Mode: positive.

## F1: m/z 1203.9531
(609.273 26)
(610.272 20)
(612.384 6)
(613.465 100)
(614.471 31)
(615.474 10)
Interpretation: Best ion formula, uncertain: C66H132NaO16+. This ion alone may not settle the call. Some main peaks are unassigned, so the spectrum may be mixed. Eluted at 9.5 min.

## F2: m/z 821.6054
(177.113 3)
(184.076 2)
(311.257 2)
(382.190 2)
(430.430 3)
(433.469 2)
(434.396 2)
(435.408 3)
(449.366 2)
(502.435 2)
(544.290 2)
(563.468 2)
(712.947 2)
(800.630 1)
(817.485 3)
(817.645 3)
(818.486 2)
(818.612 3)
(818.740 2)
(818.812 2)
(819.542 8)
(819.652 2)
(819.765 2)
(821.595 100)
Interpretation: Best ion formula, uncertain: C46H87NaO8P+. This ion alone may not settle the call. Eluted at 11.3 min.

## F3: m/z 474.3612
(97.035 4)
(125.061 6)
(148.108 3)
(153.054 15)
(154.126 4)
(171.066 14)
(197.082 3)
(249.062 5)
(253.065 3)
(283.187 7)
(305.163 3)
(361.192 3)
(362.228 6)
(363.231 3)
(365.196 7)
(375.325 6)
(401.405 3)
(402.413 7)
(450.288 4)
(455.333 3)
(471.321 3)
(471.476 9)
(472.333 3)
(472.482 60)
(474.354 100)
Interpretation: Best ion formula, uncertain: C29H48NO4+. This scan alone may not settle the call. Eluted at 11.3 min.

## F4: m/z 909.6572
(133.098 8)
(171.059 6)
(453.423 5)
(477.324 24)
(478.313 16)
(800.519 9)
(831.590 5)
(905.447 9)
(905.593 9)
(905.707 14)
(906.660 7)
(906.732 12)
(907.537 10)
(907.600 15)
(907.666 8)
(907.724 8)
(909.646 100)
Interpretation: Best ion formula, uncertain: C52H93O12+. This ion alone may not settle the call. Eluted at 11.3 min.

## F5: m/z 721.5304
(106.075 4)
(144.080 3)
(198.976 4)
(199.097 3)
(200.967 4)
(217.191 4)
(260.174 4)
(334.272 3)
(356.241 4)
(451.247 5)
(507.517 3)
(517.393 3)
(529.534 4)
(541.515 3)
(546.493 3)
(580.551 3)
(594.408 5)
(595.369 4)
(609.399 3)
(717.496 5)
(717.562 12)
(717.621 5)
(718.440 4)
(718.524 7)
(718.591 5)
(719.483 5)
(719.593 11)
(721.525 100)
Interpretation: Best ion formula, uncertain: C40H74NaO9+. This ion alone may not settle the call. Eluted at 11.8 min.

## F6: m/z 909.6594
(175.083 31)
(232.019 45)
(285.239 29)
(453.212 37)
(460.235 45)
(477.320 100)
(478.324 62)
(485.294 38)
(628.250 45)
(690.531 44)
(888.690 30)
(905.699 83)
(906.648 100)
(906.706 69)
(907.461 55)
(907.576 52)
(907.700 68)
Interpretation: Best ion formula, uncertain: C52H93O12+. This ion alone may not settle the call. Eluted at 11.3 min.

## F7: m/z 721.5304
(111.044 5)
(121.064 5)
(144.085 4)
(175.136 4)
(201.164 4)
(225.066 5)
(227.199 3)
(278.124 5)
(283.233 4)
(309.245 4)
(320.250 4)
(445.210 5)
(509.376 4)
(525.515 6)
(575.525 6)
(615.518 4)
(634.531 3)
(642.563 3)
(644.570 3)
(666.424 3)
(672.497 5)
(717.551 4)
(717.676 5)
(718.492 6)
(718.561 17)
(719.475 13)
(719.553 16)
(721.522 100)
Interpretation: Best ion formula, uncertain: C40H74NaO9+. This ion alone may not settle the call. Eluted at 11.8 min.

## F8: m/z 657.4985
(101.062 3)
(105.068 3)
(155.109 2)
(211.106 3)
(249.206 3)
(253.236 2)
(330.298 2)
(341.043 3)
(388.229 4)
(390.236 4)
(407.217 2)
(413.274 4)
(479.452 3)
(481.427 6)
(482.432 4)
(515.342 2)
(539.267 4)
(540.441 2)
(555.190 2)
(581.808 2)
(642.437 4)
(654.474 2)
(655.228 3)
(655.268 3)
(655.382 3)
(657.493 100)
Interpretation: Best ion formula, uncertain: C35H70NaO9+. This ion alone may not settle the call. Eluted at 8.7 min.

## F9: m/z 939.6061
(50.925 1)
(146.116 2)
(149.134 1) "C11H17+"
(163.147 2)
(187.156 1)
(211.157 1)
(219.178 2)
(231.211 1) "C17H27+"
(415.175 1)
(416.175 5)
(471.241 4)
(473.241 1)
(480.851 1)
(503.477 1)
(527.290 2) "C27H43O10+"
(528.303 4)
(529.300 2)
(564.263 1)
(632.455 1)
(640.431 1)
(650.367 1)
(661.415 2)
(695.680 1)
(731.417 1)
(732.429 1)
(747.648 1)
(750.424 1)
(751.434 2)
(815.742 2)
(816.752 2)
(863.565 1)
(877.613 1)
(935.643 4)
(936.641 3)
(937.650 2)
(939.596 100) "C56H84NaO10+ precursor"
Interpretation: Ion C56H84NaO10+, likely [M+Na]+ of C56H84O10; structure open. This scan alone may not settle the call. Eluted at 11.9 min.
Ranked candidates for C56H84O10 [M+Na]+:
  CC(C)(C)c1cc(CCC(=O)OCC(CO)(COC(=O)CCc2cc(C(C)(C)C)c(O)c(C(C)(C)C)c2)COC(=O)CCc2cc(C(C)(C)C)c(O)c(C(C)(C)C)c2)cc(C(C)(C)C)c1O 0.31
  COCC(COC(=O)CCc1cc(C(C)C)c(O)c(C(C)(C)C)c1)(COC(=O)CCc1cc(C(C)(C)C)c(O)c(C(C)(C)C)c1)COC(=O)CCc1cc(C(C)(C)C)c(O)c(C(C)(C)C)c1 0.05
  something else 0.64

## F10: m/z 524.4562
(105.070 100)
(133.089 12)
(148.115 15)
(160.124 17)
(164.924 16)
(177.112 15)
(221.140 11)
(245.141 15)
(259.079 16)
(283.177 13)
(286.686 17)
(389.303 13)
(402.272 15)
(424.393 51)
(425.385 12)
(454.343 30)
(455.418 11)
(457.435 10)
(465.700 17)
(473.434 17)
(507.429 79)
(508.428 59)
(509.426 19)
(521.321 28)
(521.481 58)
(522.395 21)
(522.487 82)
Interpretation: Composition C28H62NO7+; not identified further. This scan alone may not settle the call. Eluted at 10.6 min.

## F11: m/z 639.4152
(91.054 2) "C7H7+"
(200.097 2)
(202.236 2)
(214.116 2)
(224.177 2)
(285.118 2) "C10H21O9+"
(335.136 2) "C14H23O9+"
(357.232 2)
(375.187 2)
(391.202 2)
(397.177 1)
(407.187 2)
(460.316 2)
(513.267 1) "C24H42NaO10+"
(553.299 3) "C27H46NaO10+"
(619.429 1)
(636.458 2)
(639.408 100) "C33H60NaO10+ precursor"
Interpretation: Tentatively Nonoxynol-9, CCCCCCCCCc1ccc(OCCOCCOCCOCCOCCOCCOCCOCCOCCO)cc1 (C33H60O10, [M+Na]+). This ion alone may not settle the call. Eluted at 7.7 min.

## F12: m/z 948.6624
(337.251 9)
(343.185 5) "C16H27N2O6+"
(392.124 7)
(412.284 26)
(413.282 12)
(414.288 12)
(430.291 21)
(431.303 13)
(448.310 16) "C26H42NO5+"
(449.314 5)
(466.314 20)
(483.351 8)
(484.341 5)
(488.298 100)
(489.300 23)
(504.265 15)
(504.764 7)
(505.249 9)
(505.284 5)
(511.243 5)
(513.300 7)
(596.199 8)
(719.464 7) "C36H67N2O12+"
(931.630 20) "C52H87N2O12+"
(932.627 14) "C51H86N3O12+"
Interpretation: [2M+NH4]+ of C26H43NO6; a weak lead is glycocholic acid, CC(CCC(=O)NCC(=O)O)C1CCC2C3C(O)CC4CC(O)CCC4(C)C3CC(O)C12C or something close to it. This ion alone may not settle the call. Eluted at 4.2 min.

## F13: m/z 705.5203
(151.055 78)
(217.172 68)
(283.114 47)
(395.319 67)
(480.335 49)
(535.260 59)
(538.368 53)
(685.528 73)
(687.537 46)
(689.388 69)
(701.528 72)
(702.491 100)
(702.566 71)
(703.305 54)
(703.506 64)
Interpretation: Best ion formula, uncertain: C36H74NaO11+. This ion alone may not settle the call. Eluted at 10.4 min.

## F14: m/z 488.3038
(95.087 8) "C7H11+"
(135.076 6)
(136.049 10)
(173.080 8)
(205.131 6)
(223.128 9)
(227.105 11)
(232.132 9)
(309.154 5)
(395.244 6)
(412.244 5)
(413.265 7) "C24H38NaO4+"
(414.278 5)
(442.288 6) "C25H41NNaO4+"
(450.307 5)
(469.317 8)
(470.287 12) "C26H41NNaO5+"
(470.307 10)
(471.286 10)
(485.775 8)
(488.300 100) "C26H43NNaO6+ precursor"
Interpretation: Best ion formula, uncertain: C26H43NNaO6+. This scan alone may not settle the call. Eluted at 3.9 min.

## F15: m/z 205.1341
(101.948 4)
(102.046 4)
(105.070 4) "C8H9+"
(153.021 3)
(157.142 3)
(178.121 40) "C11H16NO+"
(179.122 4)
(182.953 4)
(205.132 100) "C12H17N2O+ precursor"
Interpretation: Best ion formula, uncertain: C12H17N2O+. Class: Indoles and derivatives. This scan alone may not settle the call. Eluted at 3.7 min.
Ranked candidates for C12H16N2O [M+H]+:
  Dimethyltryptamine-N-oxide, C[N+](C)([O-])CCc1c[nH]c2ccccc12 0.23
  something else 0.77

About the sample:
Species: Cyanobacteria
MS platform: maXis
Study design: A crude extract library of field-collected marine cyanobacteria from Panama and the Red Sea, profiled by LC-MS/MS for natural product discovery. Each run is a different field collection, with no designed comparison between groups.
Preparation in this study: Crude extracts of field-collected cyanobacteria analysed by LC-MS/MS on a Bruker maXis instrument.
Sample: material: field-collected marine cyanobacteria crude extract; method: maXis LC-MS/MS
Study: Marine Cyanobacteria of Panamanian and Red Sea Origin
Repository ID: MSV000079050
